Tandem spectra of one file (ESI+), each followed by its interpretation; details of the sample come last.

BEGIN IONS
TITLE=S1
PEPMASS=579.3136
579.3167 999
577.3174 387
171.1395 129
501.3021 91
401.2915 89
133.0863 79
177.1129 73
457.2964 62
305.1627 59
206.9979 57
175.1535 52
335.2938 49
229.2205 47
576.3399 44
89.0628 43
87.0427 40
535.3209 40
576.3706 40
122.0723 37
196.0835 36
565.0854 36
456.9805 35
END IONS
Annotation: Low-mass fragments fit 133.0863 C6H13O3+. Commonly read as 133.0863 (polyethylene glycol unit), though other structures fit. It comes off at 4.9 min.

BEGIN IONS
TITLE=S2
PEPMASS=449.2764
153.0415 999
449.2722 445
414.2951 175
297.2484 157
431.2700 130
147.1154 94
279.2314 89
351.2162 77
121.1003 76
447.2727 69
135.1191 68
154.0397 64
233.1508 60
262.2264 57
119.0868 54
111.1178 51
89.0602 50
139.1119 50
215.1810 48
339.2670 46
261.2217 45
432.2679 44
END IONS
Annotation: Ion formula probably C23H37N4O5+. It comes off at 4.8 min.
Assigned peaks: 449.2722 = C23H37N4O5+ (precursor) | 261.2217 = C18H29O+ loss of C5H8N4O4 | 233.1508 = C10H21N2O4+ | 153.0415 = C5H5N4O2+ | 139.1119 = C9H15O+ | 111.1178 = C8H15+

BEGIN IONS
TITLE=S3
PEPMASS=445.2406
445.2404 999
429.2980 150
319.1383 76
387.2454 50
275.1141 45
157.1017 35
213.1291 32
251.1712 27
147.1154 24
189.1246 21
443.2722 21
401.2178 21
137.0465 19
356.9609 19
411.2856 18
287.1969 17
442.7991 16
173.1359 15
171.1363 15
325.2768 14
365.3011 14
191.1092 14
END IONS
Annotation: Composition C20H38NaO9+; not identified further. A better scan would help confirm this. It comes off at 4.9 min.

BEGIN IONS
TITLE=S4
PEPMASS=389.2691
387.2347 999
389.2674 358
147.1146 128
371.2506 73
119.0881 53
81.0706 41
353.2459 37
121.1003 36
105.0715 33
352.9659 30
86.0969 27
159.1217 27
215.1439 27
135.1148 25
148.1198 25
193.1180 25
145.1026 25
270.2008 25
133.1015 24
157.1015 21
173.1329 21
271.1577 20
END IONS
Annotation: Ion formula probably C24H37O4+. Much of the strong signal is not assigned to this ion. It comes off at 4.8 min.

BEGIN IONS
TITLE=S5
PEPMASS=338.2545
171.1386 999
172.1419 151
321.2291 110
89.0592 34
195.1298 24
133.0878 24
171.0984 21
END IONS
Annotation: Likely 2-[2-[2-(2-hydroxyethoxy)ethoxy]ethoxy]ethyl octanoate, CCCCCCCC(=O)OCCOCCOCCOCCO (C16H32O6, [M+NH4]+). Class: Fatty Acyls. It comes off at 4.8 min.
Ranked candidates for C16H32O6 [M+NH4]+: 2-[2-[2-(2-hydroxyethoxy)ethoxy]ethoxy]ethyl octanoate, CCCCCCCC(=O)OCCOCCOCCOCCO 0.70 | CCCCC(CC)C(=O)OCCOCCOCCOCCO 0.04 | not listed 0.26
Assigned peaks: 171.1386 = C10H19O2+ (piece *CCOC(=O)CCCCCCC)

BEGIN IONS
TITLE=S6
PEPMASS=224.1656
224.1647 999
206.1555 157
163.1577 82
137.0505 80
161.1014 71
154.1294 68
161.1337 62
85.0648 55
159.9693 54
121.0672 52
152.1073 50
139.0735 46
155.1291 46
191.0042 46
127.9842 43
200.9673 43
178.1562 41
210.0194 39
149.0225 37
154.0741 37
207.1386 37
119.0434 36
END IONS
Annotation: Losses from the precursor: NH3 to 207.1386, H2O to 206.1555. Low-mass fragments fit 152.1073 C9H14NO+, 85.0648 C5H9O+. It comes off at 4.7 min.

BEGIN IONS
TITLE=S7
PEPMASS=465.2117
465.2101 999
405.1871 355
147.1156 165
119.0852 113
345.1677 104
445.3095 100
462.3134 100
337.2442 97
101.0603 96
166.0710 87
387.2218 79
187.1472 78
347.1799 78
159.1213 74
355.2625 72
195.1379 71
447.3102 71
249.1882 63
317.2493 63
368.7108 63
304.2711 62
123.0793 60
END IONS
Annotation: Ion formula probably C22H34NaO9+. A better scan would help confirm this. It comes off at 4.7 min.

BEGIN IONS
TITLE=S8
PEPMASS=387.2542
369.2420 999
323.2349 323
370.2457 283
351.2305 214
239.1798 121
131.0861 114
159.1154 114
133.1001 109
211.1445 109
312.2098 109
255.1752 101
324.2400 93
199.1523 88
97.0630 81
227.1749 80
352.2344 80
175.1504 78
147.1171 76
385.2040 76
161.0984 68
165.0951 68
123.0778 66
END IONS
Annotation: Low-mass fragments fit 147.1171 C11H15+, 131.0861 C10H11+. It comes off at 4.7 min.

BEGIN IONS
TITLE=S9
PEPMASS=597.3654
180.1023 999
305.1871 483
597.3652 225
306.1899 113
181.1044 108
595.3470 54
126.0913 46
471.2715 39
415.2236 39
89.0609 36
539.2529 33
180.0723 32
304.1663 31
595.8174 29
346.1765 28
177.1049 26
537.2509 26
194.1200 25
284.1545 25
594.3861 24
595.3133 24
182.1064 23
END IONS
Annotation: Tentatively Stercobilinogen, CCC1C(=O)NC(Cc2[nH]c(Cc3[nH]c(CC4NC(=O)C(C)C4CC)c(C)c3CCC(=O)O)c(CCC(=O)O)c2C)C1C (C33H48N4O6, [M+H]+). Class: Tetrapyrroles and derivatives. It comes off at 4.8 min.
Ranked candidates for C33H48N4O6 [M+H]+: Stercobilinogen, CCC1C(=O)NC(Cc2[nH]c(Cc3[nH]c(CC4NC(=O)C(C)C4CC)c(C)c3CCC(=O)O)c(CCC(=O)O)c2C)C1C 0.69 | not listed 0.31
Assigned peaks: 597.3652 = C33H49N4O6+ (precursor) | 305.1871 = C17H25N2O3+ | 180.1023 = C10H14NO2+ | 126.0913 = C7H12NO+

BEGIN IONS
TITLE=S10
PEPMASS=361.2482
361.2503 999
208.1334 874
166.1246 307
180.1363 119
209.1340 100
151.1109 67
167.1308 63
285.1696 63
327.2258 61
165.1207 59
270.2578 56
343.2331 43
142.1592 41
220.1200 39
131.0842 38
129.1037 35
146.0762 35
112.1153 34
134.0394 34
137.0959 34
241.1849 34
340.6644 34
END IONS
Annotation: Ion formula probably C21H33N2O3+. A better scan would help confirm this. It comes off at 4.8 min.
Assigned peaks: 361.2503 = C21H33N2O3+ (precursor) | 208.1334 = C12H18NO2+ loss of C9H15NO | 142.1592 = C9H20N+

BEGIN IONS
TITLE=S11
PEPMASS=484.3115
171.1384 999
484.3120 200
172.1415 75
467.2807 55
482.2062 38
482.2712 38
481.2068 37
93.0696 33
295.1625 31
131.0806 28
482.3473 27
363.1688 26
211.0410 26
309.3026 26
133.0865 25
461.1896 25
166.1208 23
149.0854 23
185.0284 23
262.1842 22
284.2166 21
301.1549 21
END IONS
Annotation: Ion formula probably C22H46NO10+. This ion alone may not settle the call. It comes off at 4.9 min.
Assigned peaks: 484.3120 = C22H46NO10+ (precursor) | 171.1384 = C10H19O2+

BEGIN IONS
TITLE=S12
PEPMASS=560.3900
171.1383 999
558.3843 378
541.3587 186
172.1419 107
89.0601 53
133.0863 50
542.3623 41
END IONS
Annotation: Low-mass fragments fit 171.1383 C10H19O2+, 133.0863 C6H13O3+, 89.0601 C4H9O2+. It comes off at 4.9 min.

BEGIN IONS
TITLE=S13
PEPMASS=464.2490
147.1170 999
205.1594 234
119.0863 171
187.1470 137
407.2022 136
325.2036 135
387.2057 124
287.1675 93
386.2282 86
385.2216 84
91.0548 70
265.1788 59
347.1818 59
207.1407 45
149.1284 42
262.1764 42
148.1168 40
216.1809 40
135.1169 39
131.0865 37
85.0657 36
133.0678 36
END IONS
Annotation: C21H38NO10+; most likely C21H34O10 as [M+NH4]+. No structure assigned. A better scan would help confirm this. It comes off at 4.8 min.
Assigned peaks: 385.2216 = C20H33O7+ loss of CH5NO3 | 205.1594 = C14H21O+ | 147.1170 = C11H15+ | 119.0863 = C9H11+ | 91.0548 = C7H7+

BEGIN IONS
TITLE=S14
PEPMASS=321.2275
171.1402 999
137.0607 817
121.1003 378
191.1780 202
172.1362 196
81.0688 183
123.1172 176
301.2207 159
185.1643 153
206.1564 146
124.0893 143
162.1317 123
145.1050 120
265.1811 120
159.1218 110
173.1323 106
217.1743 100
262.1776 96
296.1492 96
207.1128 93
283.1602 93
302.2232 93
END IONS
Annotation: Composition C16H33O6+; not identified further. A better scan would help confirm this. It comes off at 4.8 min.

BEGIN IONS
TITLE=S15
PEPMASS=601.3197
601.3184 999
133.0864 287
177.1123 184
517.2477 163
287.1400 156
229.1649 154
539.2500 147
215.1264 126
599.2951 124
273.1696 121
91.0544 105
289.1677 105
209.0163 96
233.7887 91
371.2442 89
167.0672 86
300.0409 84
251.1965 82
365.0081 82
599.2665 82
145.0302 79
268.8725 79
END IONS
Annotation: Low-mass fragments fit 133.0864 C6H13O3+, 91.0544 C7H7+. Commonly read as 133.0864 (polyethylene glycol unit), 91.0544 (benzyl or tropylium), though other structures fit. It comes off at 4.7 min.

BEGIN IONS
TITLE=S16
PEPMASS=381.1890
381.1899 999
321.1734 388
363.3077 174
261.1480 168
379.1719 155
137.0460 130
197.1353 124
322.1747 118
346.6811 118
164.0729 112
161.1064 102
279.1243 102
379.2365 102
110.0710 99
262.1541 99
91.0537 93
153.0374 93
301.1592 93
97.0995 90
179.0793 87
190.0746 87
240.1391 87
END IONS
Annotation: Composition C18H30NaO7+; not identified further. A better scan would help confirm this. It comes off at 4.7 min.

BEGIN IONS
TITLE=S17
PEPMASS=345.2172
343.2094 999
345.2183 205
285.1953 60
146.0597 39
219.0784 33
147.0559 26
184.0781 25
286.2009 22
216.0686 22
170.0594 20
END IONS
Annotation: Ion formula probably C20H29N2O3+. A better scan would help confirm this. Much of the strong signal is not assigned to this ion. It comes off at 4.8 min.

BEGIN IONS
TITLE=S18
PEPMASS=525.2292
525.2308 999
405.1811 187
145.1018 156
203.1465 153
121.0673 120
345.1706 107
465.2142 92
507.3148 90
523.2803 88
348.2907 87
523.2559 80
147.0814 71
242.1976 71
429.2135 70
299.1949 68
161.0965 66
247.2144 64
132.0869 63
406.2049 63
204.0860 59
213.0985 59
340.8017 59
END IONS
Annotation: Ion formula probably C24H38NaO11+. A better scan would help confirm this. It comes off at 4.7 min.

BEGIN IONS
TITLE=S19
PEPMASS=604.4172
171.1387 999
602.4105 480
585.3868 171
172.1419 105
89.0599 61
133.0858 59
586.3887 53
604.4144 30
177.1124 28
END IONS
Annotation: Low-mass fragments fit 171.1387 C10H19O2+, 133.0858 C6H13O3+, 89.0599 C4H9O2+. It comes off at 4.9 min.

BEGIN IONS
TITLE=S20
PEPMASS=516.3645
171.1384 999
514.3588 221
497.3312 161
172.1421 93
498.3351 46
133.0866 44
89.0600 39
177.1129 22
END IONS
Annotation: Low-mass fragments fit 171.1384 C10H19O2+. Candidate ion formulas, none certain: C26H50N3O7+ (score 0.17, explains 56%). It comes off at 4.9 min.

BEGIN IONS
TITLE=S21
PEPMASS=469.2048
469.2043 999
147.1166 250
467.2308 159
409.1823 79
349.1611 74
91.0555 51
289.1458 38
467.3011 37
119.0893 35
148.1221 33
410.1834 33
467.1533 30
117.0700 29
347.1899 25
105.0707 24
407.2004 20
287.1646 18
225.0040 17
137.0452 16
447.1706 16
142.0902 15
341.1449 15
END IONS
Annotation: Composition C21H34NaO10+; not identified further. A better scan would help confirm this. It comes off at 4.8 min.

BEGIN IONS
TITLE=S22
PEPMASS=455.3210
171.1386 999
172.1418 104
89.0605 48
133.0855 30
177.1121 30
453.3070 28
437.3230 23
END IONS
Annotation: Low-mass fragments fit 171.1386 C10H19O2+. Candidate ion formulas, none certain: C22H47O9+ (score 0.18, explains 58%). It comes off at 4.9 min.

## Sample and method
Sample origin: Homo sapiens
Acquired on: maXis impact HD
Study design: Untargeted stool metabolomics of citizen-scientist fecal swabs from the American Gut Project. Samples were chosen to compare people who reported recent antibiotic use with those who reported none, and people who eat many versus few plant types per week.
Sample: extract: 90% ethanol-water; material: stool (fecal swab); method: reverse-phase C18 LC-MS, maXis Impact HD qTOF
Dataset: American Gut Phase 1 - Metabolomics
